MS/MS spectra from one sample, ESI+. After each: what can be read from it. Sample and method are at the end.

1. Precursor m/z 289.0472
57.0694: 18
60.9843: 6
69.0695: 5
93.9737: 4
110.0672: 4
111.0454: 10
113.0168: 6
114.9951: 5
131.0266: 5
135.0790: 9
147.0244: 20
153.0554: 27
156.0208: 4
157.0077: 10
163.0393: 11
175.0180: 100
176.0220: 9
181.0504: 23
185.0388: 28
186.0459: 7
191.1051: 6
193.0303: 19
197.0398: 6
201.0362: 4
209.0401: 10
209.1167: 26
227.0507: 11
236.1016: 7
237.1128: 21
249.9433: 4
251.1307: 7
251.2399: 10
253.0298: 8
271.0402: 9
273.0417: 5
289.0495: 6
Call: Neutral losses: C5H8O4 to 157.0077. Low-mass fragments fit 153.0554 C8H9O3+, 69.0695 C5H9+, 57.0694 C4H9+. Retention 6.7 min.

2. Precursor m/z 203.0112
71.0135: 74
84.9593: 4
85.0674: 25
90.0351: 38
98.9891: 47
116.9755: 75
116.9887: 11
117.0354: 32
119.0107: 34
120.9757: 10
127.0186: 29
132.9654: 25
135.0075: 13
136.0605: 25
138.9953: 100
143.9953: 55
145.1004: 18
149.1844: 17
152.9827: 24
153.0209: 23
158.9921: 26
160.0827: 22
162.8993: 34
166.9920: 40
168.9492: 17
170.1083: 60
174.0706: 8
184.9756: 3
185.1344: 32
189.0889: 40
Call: Neutral losses: 2 H2O to 166.9920. Low-mass fragments fit 71.0135 C3H3O2+. Retention 6.8 min.

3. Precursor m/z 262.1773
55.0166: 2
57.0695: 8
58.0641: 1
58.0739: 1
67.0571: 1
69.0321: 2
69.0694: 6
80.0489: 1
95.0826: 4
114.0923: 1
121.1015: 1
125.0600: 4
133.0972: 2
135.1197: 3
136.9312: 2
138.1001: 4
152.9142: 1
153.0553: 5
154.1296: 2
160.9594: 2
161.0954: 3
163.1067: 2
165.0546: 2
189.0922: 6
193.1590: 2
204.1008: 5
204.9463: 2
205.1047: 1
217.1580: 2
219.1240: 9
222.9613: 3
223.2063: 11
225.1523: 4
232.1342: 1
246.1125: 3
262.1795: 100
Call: Main product ions: 204.1008 C12H14NO2+, 193.1590 C13H21O+, 161.0954 C11H13O+, 125.0600 C7H9O2+, 69.0694 C5H9+, 57.0695 C4H9+. Best ion formula, uncertain: C16H24NO2+. Retention 7.2 min.

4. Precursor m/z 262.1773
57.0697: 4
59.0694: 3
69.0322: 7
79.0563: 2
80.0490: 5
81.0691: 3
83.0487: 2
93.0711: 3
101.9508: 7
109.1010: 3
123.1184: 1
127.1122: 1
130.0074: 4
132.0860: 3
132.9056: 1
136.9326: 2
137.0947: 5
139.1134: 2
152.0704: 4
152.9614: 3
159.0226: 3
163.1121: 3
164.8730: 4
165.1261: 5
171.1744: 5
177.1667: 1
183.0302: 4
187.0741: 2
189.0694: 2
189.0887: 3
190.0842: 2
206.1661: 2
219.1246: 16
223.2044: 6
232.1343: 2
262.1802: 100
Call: Fragment formulas: 163.1121 C11H15O+, 152.0704 C8H10NO2+, 109.1010 C8H13+, 81.0691 C6H9+, 80.0490 C5H6N+, 57.0697 C4H9+. Best ion formula, uncertain: C16H24NO2+. Retention 8.3 min.

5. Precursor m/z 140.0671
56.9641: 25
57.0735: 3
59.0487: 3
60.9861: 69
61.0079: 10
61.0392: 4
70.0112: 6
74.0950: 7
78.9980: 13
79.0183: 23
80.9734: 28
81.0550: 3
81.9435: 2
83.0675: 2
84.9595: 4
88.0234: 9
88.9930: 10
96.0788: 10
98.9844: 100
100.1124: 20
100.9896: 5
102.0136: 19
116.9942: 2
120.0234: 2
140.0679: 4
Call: No annotation. Retention 8.7 min.

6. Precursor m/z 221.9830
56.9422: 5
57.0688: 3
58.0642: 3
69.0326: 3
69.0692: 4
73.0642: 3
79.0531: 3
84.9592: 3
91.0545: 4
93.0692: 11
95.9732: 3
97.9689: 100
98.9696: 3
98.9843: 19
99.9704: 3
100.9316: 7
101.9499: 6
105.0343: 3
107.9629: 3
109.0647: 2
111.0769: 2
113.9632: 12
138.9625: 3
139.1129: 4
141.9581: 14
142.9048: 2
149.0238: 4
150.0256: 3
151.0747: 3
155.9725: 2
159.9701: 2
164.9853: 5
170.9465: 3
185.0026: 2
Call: Likely inorganic or metal-containing ion. Retention 9.5 min.

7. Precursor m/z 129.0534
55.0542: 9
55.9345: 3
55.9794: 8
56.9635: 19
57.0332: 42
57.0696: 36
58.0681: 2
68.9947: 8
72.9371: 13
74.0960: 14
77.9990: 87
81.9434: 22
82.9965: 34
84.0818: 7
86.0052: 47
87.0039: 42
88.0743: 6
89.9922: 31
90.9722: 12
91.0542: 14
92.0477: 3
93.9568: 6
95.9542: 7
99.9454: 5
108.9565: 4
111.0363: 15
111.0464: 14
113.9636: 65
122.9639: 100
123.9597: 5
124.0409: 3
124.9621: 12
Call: Peaks explained: 57.0696 C4H9+, 57.0332 C3H5O+, 55.0542 C4H7+. Ion C6H9O3+, likely [M+H]+ of C6H8O3; structure open. Much of the strong signal is not assigned to this ion. Retention 9.7 min.

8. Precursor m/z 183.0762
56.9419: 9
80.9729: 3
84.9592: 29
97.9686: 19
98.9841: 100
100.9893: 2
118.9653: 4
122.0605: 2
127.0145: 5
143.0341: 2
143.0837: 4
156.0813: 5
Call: Best ion formula, uncertain: C6H16O4P+. This spectrum alone may not be enough to confirm it. Retention 9.8 min.
Possible structures for C6H15O4P [M+H]+ (probability): Triethyl phosphate, CCOP(=O)(OCC)OCC, p=0.56 | not listed, p=0.44

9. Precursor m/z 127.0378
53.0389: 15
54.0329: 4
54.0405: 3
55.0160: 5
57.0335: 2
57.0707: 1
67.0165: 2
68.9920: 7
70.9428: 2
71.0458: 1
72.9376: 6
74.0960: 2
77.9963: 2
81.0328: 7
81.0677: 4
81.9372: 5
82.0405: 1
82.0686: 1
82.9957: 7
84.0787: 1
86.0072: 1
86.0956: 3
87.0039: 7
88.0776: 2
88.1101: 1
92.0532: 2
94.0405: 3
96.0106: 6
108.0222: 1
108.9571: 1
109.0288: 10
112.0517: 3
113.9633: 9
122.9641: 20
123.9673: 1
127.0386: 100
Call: Neutral losses: H2O to 109.0288, CH2O2 to 81.0328, C2H4O2 to 67.0165, C2H2O3 to 53.0389. Low-mass fragments fit 109.0288 C6H5O2+, 57.0335 C3H5O+, 53.0389 C4H5+. Retention 10.0 min.

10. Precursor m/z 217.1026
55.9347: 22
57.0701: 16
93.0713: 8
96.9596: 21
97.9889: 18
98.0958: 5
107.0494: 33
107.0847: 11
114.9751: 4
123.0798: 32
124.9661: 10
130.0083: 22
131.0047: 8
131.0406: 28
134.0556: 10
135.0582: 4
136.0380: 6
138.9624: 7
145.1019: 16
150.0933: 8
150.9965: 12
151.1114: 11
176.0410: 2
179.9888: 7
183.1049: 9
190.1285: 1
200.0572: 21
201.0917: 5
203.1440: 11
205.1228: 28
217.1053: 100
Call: Low-mass fragments fit 107.0847 C8H11+, 57.0701 C4H9+. Retention 10.0 min.

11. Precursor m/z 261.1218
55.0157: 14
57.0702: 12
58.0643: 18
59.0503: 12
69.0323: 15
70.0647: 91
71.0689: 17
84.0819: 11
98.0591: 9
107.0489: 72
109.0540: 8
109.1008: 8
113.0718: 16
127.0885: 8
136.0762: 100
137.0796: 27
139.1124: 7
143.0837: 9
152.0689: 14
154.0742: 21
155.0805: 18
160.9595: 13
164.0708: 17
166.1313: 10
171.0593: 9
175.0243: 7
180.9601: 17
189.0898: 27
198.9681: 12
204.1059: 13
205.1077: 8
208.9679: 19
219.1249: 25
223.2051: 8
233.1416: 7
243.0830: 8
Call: Fragment formulas: 164.0708 C9H10NO2+, 155.0805 C7H11N2O2+, 136.0762 C8H10NO+, 107.0489 C7H7O+, 70.0647 C4H8N+, 58.0643 C3H8N+. Tentatively cyclo(tyrosyl-prolyl), O=C1NC(Cc2ccc(O)cc2)C(=O)N2CCCC12 or a related isomer (C14H16N2O3, [M+H]+). Likely class: Carboxylic acids and derivatives. Retention 10.0 min.
Possible structures for C14H16N2O3 [M+H]+ (probability): cyclo(tyrosyl-prolyl), O=C1NC(Cc2ccc(O)cc2)C(=O)N2CCCC12, p=0.61 | not listed, p=0.39

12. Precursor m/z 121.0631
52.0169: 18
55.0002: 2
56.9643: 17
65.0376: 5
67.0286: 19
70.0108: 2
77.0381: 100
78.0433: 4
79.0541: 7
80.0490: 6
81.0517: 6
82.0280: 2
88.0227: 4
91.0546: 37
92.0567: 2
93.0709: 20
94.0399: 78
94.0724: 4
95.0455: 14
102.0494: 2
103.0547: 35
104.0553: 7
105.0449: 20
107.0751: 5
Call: Composition C8H9O+; not identified further. Possibly formed in the source. Retention 10.7 min.

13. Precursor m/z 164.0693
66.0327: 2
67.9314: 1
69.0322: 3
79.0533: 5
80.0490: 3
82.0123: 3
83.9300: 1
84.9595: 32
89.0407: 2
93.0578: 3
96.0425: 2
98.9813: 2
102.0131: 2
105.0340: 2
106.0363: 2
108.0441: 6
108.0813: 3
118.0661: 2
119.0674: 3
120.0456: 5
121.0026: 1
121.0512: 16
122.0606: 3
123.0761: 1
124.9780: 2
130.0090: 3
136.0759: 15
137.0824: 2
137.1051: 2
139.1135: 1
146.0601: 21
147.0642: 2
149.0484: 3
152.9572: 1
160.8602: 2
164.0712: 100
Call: Fragment formulas: 146.0601 C9H8NO+, 136.0759 C8H10NO+. Composition C9H10NO2+; not identified further. Retention 11.4 min.
Possible structures (probability): Adrenalone, CNCC(=O)c1ccc(O)c(O)c1 as [M+H-H2O]+, p=0.30 | 6-methyl-6,7-dihydro-1H-cyclopenta[b]pyridine-2,5-dione, CC1Cc2[nH]c(=O)ccc2C1=O as [M+H]+, p=0.06 | 3-hydroxy-3-methyloxindole, CC1(O)C(=O)Nc2ccccc21 as [M+H]+, p=0.05 | not listed, p=0.59

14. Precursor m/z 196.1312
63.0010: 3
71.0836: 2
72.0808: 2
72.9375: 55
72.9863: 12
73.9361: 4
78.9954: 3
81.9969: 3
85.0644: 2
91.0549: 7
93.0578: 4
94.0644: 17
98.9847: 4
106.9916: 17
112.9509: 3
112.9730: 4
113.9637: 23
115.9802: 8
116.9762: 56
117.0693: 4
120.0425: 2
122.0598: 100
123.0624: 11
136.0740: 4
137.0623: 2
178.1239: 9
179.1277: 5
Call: Peaks explained: 122.0598 C7H8NO+, 94.0644 C6H8N+, 91.0549 C7H7+. Composition C11H18NO2+; not identified further. Much of the strong signal is not assigned to this ion. Retention 11.8 min.

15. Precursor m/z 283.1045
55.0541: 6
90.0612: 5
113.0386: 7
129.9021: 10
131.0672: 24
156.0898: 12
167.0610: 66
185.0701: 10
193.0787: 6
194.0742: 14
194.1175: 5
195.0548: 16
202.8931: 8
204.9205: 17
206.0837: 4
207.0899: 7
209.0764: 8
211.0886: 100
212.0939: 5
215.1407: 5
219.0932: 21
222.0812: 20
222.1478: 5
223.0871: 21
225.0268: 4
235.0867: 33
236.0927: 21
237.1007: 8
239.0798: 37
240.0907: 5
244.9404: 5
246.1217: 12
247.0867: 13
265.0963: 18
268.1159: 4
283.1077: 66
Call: Neutral losses: H2O to 265.0963, 2 H2O to 247.0867. Low-mass fragments fit 113.0386 C9H5+, 55.0541 C4H7+. Retention 12.0 min.

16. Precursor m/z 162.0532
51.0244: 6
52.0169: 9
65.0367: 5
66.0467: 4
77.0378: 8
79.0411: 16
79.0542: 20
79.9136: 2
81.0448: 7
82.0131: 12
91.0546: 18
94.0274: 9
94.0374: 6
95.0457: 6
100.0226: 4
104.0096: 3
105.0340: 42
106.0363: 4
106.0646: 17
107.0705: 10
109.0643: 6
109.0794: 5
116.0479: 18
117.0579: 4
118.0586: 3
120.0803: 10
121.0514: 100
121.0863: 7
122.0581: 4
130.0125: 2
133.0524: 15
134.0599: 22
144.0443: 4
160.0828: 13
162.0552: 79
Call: Peaks explained: 134.0599 C8H8NO+, 105.0340 C7H5O+, 79.0542 C6H7+. Ion C9H8NO2+, likely [M+H]+ of C9H7NO2; structure open. Retention 12.3 min.

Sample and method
Species: Streptomyces sp.
Sample metadata: strain: CBMAI 2043; material: culture broth; medium: GYM
Dataset: Endophytic Streptomyces sp. CBMAI 2043
MassIVE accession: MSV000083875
